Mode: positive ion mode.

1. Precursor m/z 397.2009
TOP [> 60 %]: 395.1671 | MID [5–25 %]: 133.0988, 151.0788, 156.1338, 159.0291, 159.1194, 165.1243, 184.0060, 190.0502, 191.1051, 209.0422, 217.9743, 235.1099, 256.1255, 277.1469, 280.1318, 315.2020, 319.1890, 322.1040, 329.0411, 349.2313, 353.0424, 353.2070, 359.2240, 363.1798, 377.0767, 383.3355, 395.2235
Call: Best ion formula, uncertain: C22H30NaO5+. This ion alone may not settle the call. Observed at 3.4 min.

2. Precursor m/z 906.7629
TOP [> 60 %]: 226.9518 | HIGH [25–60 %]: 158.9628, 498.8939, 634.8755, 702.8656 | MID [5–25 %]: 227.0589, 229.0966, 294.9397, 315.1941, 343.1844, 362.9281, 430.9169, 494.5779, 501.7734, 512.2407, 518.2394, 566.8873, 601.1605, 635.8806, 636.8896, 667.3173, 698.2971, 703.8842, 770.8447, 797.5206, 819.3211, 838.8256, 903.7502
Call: Best ion formula, uncertain: C56H101NNaO6+. This ion alone may not settle the call. Some main peaks are unassigned, so the spectrum may be mixed. Observed at 11.6 min.

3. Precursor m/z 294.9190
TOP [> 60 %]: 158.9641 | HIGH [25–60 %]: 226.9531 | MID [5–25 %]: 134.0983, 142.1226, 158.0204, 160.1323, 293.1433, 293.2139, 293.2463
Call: Reads as inorganic or metal-containing ion. Observed at 11.8 min.

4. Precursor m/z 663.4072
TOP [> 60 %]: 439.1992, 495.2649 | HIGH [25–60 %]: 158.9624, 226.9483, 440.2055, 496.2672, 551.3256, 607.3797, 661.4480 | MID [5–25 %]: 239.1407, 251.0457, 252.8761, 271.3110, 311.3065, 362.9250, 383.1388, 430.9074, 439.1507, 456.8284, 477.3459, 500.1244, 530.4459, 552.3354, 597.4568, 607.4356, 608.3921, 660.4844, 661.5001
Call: Best ion formula, uncertain: C42H56NaO5+. The call may need more than this one scan. Some main peaks are unassigned, so the spectrum may be mixed. Observed at 11.9 min.

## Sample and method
Species: Cyanobacteria
Acquired on: maXis
Study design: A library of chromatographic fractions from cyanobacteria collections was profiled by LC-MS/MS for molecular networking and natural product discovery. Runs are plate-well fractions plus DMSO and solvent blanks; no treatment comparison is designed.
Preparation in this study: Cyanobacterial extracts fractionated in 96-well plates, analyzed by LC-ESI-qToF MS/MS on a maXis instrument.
Method: LC-ESI-qToF MS/MS, maXis
Data set: Cyanobacteria
